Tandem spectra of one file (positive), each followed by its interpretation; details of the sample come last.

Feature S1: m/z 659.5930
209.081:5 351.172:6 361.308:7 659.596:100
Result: Best ion formula, uncertain: C41H80NaO4+. Another ion of the same compound would help confirm this. Eluted at 10.4 min.

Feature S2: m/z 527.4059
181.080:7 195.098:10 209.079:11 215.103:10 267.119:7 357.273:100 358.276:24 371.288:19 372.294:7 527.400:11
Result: Best ion formula, uncertain: C29H55N2O6+. Estimated probability 0.79. Eluted at 7.6 min.
Fragment ions: m/z 527.400 precursor | m/z 371.288 C20H39N2O4+ (loss of C9H16O2) | m/z 357.273 C19H37N2O4+ (loss of C10H18O2) | m/z 215.103 C9H15N2O4+ | m/z 195.098 C6H15N2O5+
Structure candidates for C29H54N2O6 [M+H]+, most likely first: CCCCCCCC=CC(=O)OC(CCCCCCC)CC(=O)NC(CO)C(=O)NC(CO)CC(C)C: 0.13 | other: 0.87

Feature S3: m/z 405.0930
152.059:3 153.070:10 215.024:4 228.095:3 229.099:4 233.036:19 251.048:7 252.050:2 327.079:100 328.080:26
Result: Formula candidates: C13H22N2NaO9S+, score 0.18. Eluted at 2.4 min.

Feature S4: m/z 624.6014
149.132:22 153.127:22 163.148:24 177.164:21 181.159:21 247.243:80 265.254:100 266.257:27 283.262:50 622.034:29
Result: Fragments with one fitting formula: 163.148 C12H19+, 153.127 C10H17O+, 149.132 C11H17+. Eluted at 9.2 min.

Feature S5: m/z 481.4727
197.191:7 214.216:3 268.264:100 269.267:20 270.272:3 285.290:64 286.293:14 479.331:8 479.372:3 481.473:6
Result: Formula candidates: C30H61N2O2+, score 0.38. Eluted at 5.9 min.

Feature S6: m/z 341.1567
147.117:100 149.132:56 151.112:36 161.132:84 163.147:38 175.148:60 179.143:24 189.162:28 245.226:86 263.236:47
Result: Fragments with one fitting formula: 163.147 C12H19+, 161.132 C12H17+, 151.112 C10H15O+, 149.132 C11H17+, 147.117 C11H15+. Eluted at 4.6 min.

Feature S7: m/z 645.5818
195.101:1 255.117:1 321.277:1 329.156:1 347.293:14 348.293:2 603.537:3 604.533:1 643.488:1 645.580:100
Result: Formula candidates: C42H77O4+, score 0.50. Eluted at 9.2 min.

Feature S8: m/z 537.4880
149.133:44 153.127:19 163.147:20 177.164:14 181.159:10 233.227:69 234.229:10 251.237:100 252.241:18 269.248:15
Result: Best ion formula, uncertain: C34H65O4+. This spectrum alone may not be enough to confirm it. Estimated probability 0.75. Eluted at 4.6 min.
Fragment ions: m/z 269.248 C17H33O2+ | m/z 251.237 C17H31O+ | m/z 233.227 C17H29+ | m/z 181.159 C12H21O+ | m/z 177.164 C13H21+ | m/z 153.127 C10H17O+ | m/z 149.133 C11H17+

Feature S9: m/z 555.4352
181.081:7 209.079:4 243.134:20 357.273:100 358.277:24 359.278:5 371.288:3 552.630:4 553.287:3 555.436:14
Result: Formula candidates: C31H59N2O6+, score 0.08. Eluted at 8.2 min.

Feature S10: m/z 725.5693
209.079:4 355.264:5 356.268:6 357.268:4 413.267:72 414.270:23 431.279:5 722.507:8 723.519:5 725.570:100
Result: Best ion formula, uncertain: C44H78NaO6+. Estimated probability 0.51. Eluted at 7.4 min.
Fragment ions: m/z 725.570 precursor | m/z 431.279 C26H39O5+ | m/z 413.267 C24H38NaO4+ | m/z 355.264 C24H35O2+ | m/z 209.079 C9H14NaO4+

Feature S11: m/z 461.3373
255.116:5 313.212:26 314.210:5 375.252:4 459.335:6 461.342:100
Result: Formula candidates: C27H45N2O4+, score 0.55. Top candidate: [M+H]+ of C27H44N2O4. If C27H45N2O4+: peaks explained: 375.252 C23H35O4+, 314.210 C20H28NO2+, 313.212 C16H29N2O4+. Eluted at 5.4 min.

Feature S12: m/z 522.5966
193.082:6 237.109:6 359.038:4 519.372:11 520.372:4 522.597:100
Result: Best ion formula, uncertain: C36H76N+. Eluted at 10.0 min.

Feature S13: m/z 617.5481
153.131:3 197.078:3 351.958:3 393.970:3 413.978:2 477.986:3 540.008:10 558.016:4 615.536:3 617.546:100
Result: Best ion formula, uncertain: C38H74NaO4+. Eluted at 6.9 min.

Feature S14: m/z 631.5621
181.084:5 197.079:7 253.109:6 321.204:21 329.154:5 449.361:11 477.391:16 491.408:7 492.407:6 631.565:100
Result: Best ion formula, uncertain: C39H76NaO4+. Another ion of the same compound would help confirm this. Eluted at 8.2 min.

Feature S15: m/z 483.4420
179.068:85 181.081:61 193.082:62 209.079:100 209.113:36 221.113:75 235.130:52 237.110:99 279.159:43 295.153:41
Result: Best ion formula, uncertain: C30H59O4+. Much of the strong signal is not assigned to this ion. Eluted at 7.7 min.

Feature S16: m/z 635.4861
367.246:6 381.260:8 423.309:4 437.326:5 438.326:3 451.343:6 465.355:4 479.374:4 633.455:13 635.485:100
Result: Best ion formula, uncertain: C36H68NaO7+. Estimated probability 0.67. Eluted at 7.0 min.
Fragment ions: m/z 635.485 precursor | m/z 479.374 C29H51O5+ (loss of C7H17NaO2) | m/z 451.343 C27H47O5+ (loss of C9H21NaO2) | m/z 437.326 C26H45O5+ (loss of C10H23NaO2) | m/z 381.260 C20H38NaO5+

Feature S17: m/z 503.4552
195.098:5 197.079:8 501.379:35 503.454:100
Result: The ion is C30H60N2NaO2+. Another ion of the same compound would help confirm this. Eluted at 6.0 min.

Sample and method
Instrument: maXis
Run type: standard
Method: LC-MS/MS, maXis Q-ToF, positive mode
Material: synthetic acyl ester mixture with fatty acid C20:0
Dataset: Synthetic mixtures of acyl esters
